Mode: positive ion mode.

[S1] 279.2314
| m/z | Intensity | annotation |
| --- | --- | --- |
| 279.2327 | 100 | precursor |
| 95.0852 | 36 | C7H11+ |
| 81.0690 | 30 | C6H9+ |
| 109.1020 | 21 | C8H13+ |
| 123.1173 | 15 | C9H15+ |
| 137.1316 | 14 | C10H17+ |
| 121.1032 | 9 |  |
| 243.2056 | 6 |  |
| 97.0976 | 6 |  |
| 223.1665 | 6 |  |
| 131.0841 | 6 |  |
| 134.1057 | 6 |  |
| 205.1626 | 5 |  |
| 83.0859 | 5 | C6H11+ |
Interpretation: The ion is C18H31O2+. A better scan would help confirm this. RT 344 s.

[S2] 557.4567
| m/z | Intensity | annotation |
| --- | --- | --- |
| 557.4575 | 100 | precursor |
| 313.2737 | 56 | C19H37O3+ |
| 331.2857 | 39 | C19H39O4+ |
| 239.2374 | 32 | C16H31O+ |
| 539.4466 | 13 | C36H59O3+ (loss of H2O) |
| 314.2767 | 12 |  |
| 521.4358 | 11 | C36H57O2+ (loss of 2 H2O) |
| 332.2874 | 10 |  |
| 240.2412 | 7 |  |
| 95.0869 | 6 |  |
| 279.2331 | 5 |  |
| 257.2481 | 5 | C16H33O2+ |
| 175.1474 | 4 | C13H19+ |
| 123.1154 | 4 |  |
Interpretation: Ion formula probably C36H61O4+. A better scan would help confirm this. RT 347 s.

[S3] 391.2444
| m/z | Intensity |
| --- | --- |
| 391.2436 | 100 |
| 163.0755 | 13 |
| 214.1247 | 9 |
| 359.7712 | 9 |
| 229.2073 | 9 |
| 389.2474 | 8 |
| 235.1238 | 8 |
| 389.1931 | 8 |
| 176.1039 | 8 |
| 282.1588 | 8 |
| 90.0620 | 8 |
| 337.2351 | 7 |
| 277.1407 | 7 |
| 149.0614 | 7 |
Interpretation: Ion formula probably C21H36NaO5+. A better scan would help confirm this. RT 338 s.

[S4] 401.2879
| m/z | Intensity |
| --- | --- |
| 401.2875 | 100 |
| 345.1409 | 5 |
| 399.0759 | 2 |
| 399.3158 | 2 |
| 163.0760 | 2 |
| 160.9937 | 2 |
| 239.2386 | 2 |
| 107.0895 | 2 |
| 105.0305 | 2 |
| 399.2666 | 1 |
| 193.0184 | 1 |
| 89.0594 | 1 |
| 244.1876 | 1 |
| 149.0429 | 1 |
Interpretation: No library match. No formula scored well. Low-mass fragments fit 89.0594 C4H9O2+. RT 335 s.

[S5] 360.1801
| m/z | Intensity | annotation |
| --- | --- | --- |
| 163.0751 | 100 | C10H11O2+ |
| 105.0333 | 19 | C7H5O+ |
| 164.0789 | 10 |  |
| 197.0125 | 2 |  |
| 301.1101 | 1 |  |
| 106.0362 | 1 |  |
Interpretation: [M+NH4]+ of C20H22O5; best candidate, uncertain: Di(propylene glycol) dibenzoate, CC(COCC(C)OC(=O)c1ccccc1)OC(=O)c1ccccc1. Likely class: Benzene and substituted derivatives. RT 359 s.
Candidates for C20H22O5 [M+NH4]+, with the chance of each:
Di(propylene glycol) dibenzoate, CC(COCC(C)OC(=O)c1ccccc1)OC(=O)c1ccccc1 0.51
2-(2-benzoyloxypropoxy)propyl benzoate, CC(COC(=O)c1ccccc1)OCC(C)OC(=O)c1ccccc1 0.14
2-(1-benzoyloxypropan-2-yloxy)propyl benzoate, CC(COC(=O)c1ccccc1)OC(C)COC(=O)c1ccccc1 0.06
3-(3-benzoyloxypropoxy)propyl benzoate, O=C(OCCCOCCCOC(=O)c1ccccc1)c1ccccc1 0.04
other 0.25

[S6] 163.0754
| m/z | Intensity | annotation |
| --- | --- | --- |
| 163.0762 | 100 | precursor |
| 105.0334 | 29 | C7H5O+ (loss of C3H6O) |
| 119.0510 | 23 |  |
| 120.0505 | 4 |  |
| 131.0708 | 3 |  |
| 91.0546 | 2 | C7H7+ (loss of C3H4O2) |
Interpretation: The ion is C10H11O2+. A better scan would help confirm this. RT 337 s.
Candidates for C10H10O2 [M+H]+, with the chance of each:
Benzoylacetone, CC(=O)CC(=O)c1ccccc1 0.12
other 0.88

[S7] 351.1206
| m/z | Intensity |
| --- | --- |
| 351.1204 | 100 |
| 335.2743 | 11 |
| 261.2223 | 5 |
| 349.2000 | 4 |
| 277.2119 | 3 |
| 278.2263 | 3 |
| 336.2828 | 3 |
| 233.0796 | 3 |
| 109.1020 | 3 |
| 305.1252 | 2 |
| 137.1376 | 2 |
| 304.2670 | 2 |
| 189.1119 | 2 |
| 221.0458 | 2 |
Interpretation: The ion is C19H20NaO5+. Another ion of the same compound would help confirm this. RT 334 s.

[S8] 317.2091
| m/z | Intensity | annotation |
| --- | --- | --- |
| 317.2080 | 100 | precursor |
| 149.0592 | 71 | C9H9O2+ |
| 105.0335 | 11 | C7H5O+ |
| 150.0644 | 10 |  |
| 151.0650 | 2 |  |
| 172.1200 | 1 |  |
| 242.0929 | 1 |  |
| 184.0579 | 1 |  |
| 241.1418 | 1 |  |
| 95.0819 | 1 |  |
| 81.0683 | 1 |  |
| 123.1179 | 1 |  |
| 151.1548 | 1 |  |
| 315.1952 | 1 |  |
Interpretation: Ion formula probably C18H30NaO3+. A better scan would help confirm this. RT 355 s.

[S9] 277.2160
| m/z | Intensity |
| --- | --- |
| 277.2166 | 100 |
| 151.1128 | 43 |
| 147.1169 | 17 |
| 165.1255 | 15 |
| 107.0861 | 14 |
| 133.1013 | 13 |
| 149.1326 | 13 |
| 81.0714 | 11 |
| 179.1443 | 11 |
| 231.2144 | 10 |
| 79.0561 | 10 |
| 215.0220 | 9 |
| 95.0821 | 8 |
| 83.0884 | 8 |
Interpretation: The ion is C18H29O2+. A better scan would help confirm this. RT 361 s.

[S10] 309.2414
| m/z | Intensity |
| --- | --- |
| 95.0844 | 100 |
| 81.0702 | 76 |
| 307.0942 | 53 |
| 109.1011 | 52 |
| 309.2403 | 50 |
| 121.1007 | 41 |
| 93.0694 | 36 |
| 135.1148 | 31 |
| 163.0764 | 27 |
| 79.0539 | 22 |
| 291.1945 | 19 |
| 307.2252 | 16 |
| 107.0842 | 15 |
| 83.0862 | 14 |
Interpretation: The ion is C19H33O3+. A better scan would help confirm this. RT 342 s.

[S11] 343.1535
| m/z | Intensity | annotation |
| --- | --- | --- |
| 163.0752 | 100 | C10H11O2+ |
| 105.0333 | 26 | C7H5O+ |
| 164.0785 | 11 |  |
| 106.0367 | 2 |  |
Interpretation: [M+H]+ of C20H22O5; probably Di(propylene glycol) dibenzoate, CC(COCC(C)OC(=O)c1ccccc1)OC(=O)c1ccccc1 or a near isomer. RT 359 s.
Candidates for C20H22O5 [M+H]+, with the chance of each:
Di(propylene glycol) dibenzoate, CC(COCC(C)OC(=O)c1ccccc1)OC(=O)c1ccccc1 0.34
2-(2-benzoyloxypropoxy)propyl benzoate, CC(COC(=O)c1ccccc1)OCC(C)OC(=O)c1ccccc1 0.11
3-(3-benzoyloxypropoxy)propyl benzoate, O=C(OCCCOCCCOC(=O)c1ccccc1)c1ccccc1 0.10
2-(1-benzoyloxypropan-2-yloxy)propyl benzoate, CC(COC(=O)c1ccccc1)OC(C)COC(=O)c1ccccc1 0.09
other 0.36

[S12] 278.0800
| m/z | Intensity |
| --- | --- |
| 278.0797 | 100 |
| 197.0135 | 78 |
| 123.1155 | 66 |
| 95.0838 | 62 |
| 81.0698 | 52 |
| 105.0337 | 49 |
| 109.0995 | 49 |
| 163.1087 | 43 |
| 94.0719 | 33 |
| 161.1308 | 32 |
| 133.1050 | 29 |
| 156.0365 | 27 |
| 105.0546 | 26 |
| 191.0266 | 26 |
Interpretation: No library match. No formula scored well. Low-mass fragments fit 105.0546 C4H9O3+, 81.0698 C6H9+. RT 340 s.

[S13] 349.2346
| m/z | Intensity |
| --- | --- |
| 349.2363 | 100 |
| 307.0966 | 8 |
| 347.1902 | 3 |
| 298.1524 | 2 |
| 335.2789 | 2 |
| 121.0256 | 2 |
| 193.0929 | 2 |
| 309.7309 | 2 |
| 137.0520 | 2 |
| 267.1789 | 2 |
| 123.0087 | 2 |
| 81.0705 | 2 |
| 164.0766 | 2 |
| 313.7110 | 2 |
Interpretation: The ion is C19H34NaO4+. Another ion of the same compound would help confirm this. RT 343 s.

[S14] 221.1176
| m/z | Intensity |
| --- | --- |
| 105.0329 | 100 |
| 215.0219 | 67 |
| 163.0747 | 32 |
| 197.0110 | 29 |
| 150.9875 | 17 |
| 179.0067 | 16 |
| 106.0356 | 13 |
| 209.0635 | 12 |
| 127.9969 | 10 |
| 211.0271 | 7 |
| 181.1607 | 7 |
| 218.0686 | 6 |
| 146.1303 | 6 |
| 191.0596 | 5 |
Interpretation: Ion C13H17O3+, likely [M+H]+ of C13H16O3; structure open. Some main peaks are unassigned, so the spectrum may be mixed. RT 362 s.

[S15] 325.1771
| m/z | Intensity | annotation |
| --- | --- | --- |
| 156.9893 | 100 | C2H6O6P+ |
| 213.0513 | 85 | C6H14O6P+ |
| 138.9809 | 40 |  |
| 136.9994 | 31 | C3H6O4P+ |
| 325.1784 | 28 | precursor |
| 269.1170 | 16 |  |
| 95.0839 | 16 |  |
| 211.0714 | 14 |  |
| 149.0621 | 13 |  |
| 81.0685 | 11 |  |
| 323.2625 | 10 |  |
| 128.0679 | 9 |  |
| 323.1972 | 9 |  |
| 110.9845 | 8 | CH4O4P+ |
Interpretation: Ion formula probably C14H30O6P+. A better scan would help confirm this. RT 345 s.

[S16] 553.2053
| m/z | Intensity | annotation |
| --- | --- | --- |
| 553.2040 | 100 | precursor |
| 149.0586 | 97 | C9H9O2+ |
| 193.0852 | 27 | C11H13O3+ |
| 341.1038 | 9 |  |
| 150.0629 | 9 |  |
| 333.0896 | 7 |  |
| 105.0340 | 6 | C7H5O+ |
| 242.2818 | 6 |  |
| 261.1076 | 5 |  |
| 163.0752 | 4 |  |
| 194.0806 | 3 |  |
| 385.1257 | 3 |  |
| 317.2047 | 3 |  |
| 551.3524 | 2 |  |
Interpretation: Ion formula probably C28H34NaO10+. A better scan would help confirm this. RT 355 s.
Candidates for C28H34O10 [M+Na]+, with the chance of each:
O=C(CCCCC(=O)OCCOCCC(=O)Oc1ccccc1)OCCOCCOC(=O)c1ccccc1 0.15
bis[2-(2-benzoyloxyethoxy)ethyl] hexanedioate, O=C(CCCCC(=O)OCCOCCOC(=O)c1ccccc1)OCCOCCOC(=O)c1ccccc1 0.12
other 0.73

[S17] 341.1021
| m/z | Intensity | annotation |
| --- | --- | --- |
| 163.0755 | 100 | C10H11O2+ |
| 105.0340 | 28 | C7H5O+ |
| 149.0577 | 12 |  |
| 339.1133 | 6 |  |
| 164.0797 | 3 |  |
| 91.0579 | 2 |  |
| 135.0447 | 2 |  |
| 99.0815 | 2 |  |
| 339.1932 | 2 |  |
| 181.0213 | 1 |  |
| 173.9678 | 1 |  |
| 275.2364 | 1 |  |
| 95.0518 | 1 |  |
| 155.1060 | 1 |  |
Interpretation: Ion formula probably C19H17O6+. A better scan would help confirm this. RT 353 s.

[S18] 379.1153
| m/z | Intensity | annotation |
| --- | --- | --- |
| 163.0754 | 100 | C10H11O2+ |
| 379.1140 | 99 | precursor |
| 301.2517 | 28 |  |
| 105.0334 | 26 | C7H5O+ |
| 164.0785 | 19 |  |
| 345.2436 | 12 |  |
| 302.2606 | 9 |  |
| 145.0614 | 8 | C8H10NaO+ |
| 106.0388 | 7 |  |
| 147.0826 | 7 |  |
| 159.0802 | 6 | C11H11O+ |
| 377.2635 | 6 |  |
| 81.0682 | 5 |  |
| 351.1659 | 5 |  |
Interpretation: Ion formula probably C20H20NaO6+. RT 353 s.

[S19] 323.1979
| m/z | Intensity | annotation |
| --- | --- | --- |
| 136.9995 | 100 | C3H6O4P+ |
| 211.0733 | 30 | C7H16O5P+ |
| 267.1347 | 28 | C11H24O5P+ (loss of C4H8) |
| 323.1985 | 28 | precursor |
| 155.0101 | 20 | C3H8O5P+ |
| 193.0624 | 6 | C7H14O4P+ |
| 105.0364 | 4 |  |
| 197.0161 | 3 |  |
| 321.2349 | 3 |  |
| 212.0756 | 3 |  |
| 249.1157 | 3 |  |
| 109.0061 | 2 |  |
| 156.0150 | 2 |  |
| 268.1374 | 2 |  |
Interpretation: [M+H]+ of C15H31O5P, probably butyl 3-dibutoxyphosphorylpropanoate, CCCCOC(=O)CCP(=O)(OCCCC)OCCCC. RT 342 s.
Candidates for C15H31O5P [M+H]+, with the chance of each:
butyl 3-dibutoxyphosphorylpropanoate, CCCCOC(=O)CCP(=O)(OCCCC)OCCCC 0.71
other 0.29

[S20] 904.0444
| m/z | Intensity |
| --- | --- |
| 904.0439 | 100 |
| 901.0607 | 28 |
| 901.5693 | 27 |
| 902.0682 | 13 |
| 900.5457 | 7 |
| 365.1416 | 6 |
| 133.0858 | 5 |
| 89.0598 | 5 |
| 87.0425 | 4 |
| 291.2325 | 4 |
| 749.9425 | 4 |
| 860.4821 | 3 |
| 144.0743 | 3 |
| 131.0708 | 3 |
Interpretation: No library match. No formula scored well. Low-mass fragments fit 133.0858 C6H13O3+, 131.0708 C6H11O3+, 89.0598 C4H9O2+. RT 363 s.

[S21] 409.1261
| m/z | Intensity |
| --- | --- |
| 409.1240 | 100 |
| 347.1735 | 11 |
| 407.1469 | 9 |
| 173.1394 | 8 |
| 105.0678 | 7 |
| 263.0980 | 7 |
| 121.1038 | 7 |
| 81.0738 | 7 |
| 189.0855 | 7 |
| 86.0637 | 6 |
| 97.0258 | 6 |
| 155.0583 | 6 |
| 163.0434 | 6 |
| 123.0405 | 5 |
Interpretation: Ion formula probably C21H22NaO7+. A better scan would help confirm this. RT 337 s.

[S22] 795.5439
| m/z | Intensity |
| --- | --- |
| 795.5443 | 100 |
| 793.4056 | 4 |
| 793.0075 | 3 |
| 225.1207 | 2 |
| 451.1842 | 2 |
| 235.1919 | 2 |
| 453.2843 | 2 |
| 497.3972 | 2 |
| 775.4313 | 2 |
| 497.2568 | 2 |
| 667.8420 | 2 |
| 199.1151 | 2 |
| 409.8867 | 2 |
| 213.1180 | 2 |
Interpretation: The ion is C39H80NaO14+. Another ion of the same compound would help confirm this. RT 346 s.

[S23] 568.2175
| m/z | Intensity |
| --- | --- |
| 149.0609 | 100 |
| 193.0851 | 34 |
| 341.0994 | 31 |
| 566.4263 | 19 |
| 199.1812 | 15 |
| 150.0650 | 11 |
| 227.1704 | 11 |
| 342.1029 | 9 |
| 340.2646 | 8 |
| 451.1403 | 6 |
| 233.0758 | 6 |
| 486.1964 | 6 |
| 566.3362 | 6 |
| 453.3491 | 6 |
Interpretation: The ion is C30H34NO10+. A better scan would help confirm this. RT 354 s.

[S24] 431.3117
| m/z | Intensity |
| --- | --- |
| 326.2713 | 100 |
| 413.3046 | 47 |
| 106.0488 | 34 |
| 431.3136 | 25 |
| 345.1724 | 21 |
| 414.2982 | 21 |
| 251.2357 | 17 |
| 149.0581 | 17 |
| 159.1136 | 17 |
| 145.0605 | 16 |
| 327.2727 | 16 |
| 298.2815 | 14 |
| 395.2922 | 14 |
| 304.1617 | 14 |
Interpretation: Ion formula probably C22H43N2O6+. A better scan would help confirm this. RT 346 s.

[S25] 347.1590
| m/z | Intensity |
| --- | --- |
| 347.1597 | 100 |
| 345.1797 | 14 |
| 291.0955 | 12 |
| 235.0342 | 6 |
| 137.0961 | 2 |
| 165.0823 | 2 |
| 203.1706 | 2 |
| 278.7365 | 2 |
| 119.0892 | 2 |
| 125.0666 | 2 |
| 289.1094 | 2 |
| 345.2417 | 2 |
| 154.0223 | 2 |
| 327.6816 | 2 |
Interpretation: Ion formula probably C14H29NaO6P+. A better scan would help confirm this. RT 345 s.

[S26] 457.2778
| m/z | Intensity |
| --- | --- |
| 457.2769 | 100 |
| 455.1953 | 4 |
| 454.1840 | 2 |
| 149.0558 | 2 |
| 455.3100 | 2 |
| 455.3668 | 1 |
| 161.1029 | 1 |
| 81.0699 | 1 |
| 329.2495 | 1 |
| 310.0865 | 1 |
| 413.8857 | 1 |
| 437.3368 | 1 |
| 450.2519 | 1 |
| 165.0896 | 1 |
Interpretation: Ion formula probably C22H42NaO8+. Another ion of the same compound would help confirm this. RT 354 s.

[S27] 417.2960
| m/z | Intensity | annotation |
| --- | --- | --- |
| 312.2530 | 100 | C18H34NO3+ |
| 399.2846 | 46 | C21H39N2O5+ (loss of H2O) |
| 145.0614 | 31 | C5H9N2O3+ |
| 106.0472 | 30 |  |
| 163.0653 | 24 |  |
| 266.2464 | 20 | C17H32NO+ |
| 415.2775 | 15 |  |
| 400.2926 | 14 |  |
| 237.2172 | 12 |  |
| 313.2572 | 11 |  |
| 149.0637 | 10 |  |
| 107.0528 | 10 |  |
| 238.2262 | 10 |  |
| 231.1237 | 10 | C11H19O5+ |
Interpretation: Ion formula probably C21H41N2O6+. RT 334 s.

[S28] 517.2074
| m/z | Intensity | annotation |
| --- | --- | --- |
| 149.0595 | 100 | C9H9O2+ |
| 193.0861 | 19 | C11H13O3+ |
| 307.1183 | 12 | C16H19O6+ |
| 150.0631 | 11 |  |
| 105.0331 | 7 | C7H5O+ |
| 351.1398 | 5 |  |
| 113.0598 | 4 | C6H9O2+ |
| 515.3674 | 3 |  |
| 194.0880 | 2 |  |
| 261.2211 | 2 |  |
| 353.2728 | 2 |  |
| 352.1458 | 1 |  |
Interpretation: Ion formula probably C27H33O10+. Likely class: Benzene and substituted derivatives. RT 340 s.
Candidates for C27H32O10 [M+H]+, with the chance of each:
O=C(CCCC(=O)OCCOCCOC(=O)c1ccccc1)OCCOCCOC(=O)c1ccccc1 (in silico) 0.15
CC(C)(C(=O)OCCOCCOC(=O)c1ccccc1)C(=O)OCCOCCOC(=O)c1ccccc1 (in silico) 0.03
other 0.82

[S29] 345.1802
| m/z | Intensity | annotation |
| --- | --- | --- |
| 345.1798 | 100 | precursor |
| 163.0759 | 18 | C10H11O2+ |
| 289.1164 | 5 | C15H17N2O4+ (loss of C4H8) |
| 105.0346 | 4 |  |
| 343.2221 | 4 |  |
| 95.0845 | 1 | C7H11+ |
| 267.2285 | 1 |  |
| 149.0611 | 1 |  |
| 210.1262 | 1 |  |
| 164.0819 | 1 |  |
| 233.0563 | 1 | C11H9N2O4+ |
| 343.1283 | 1 |  |
| 121.0658 | 1 |  |
| 291.1231 | 1 |  |
Interpretation: Ion C19H25N2O4+, likely [M+H]+ of C19H24N2O4; structure open. A better scan would help confirm this. RT 342 s.

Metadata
Sample origin: Homo sapiens
Instrument: maXis
Preparation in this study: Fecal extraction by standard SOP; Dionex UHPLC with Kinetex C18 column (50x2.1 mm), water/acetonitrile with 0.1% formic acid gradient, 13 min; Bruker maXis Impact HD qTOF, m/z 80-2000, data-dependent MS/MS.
Material: feces
Data set: Danone fermentation study
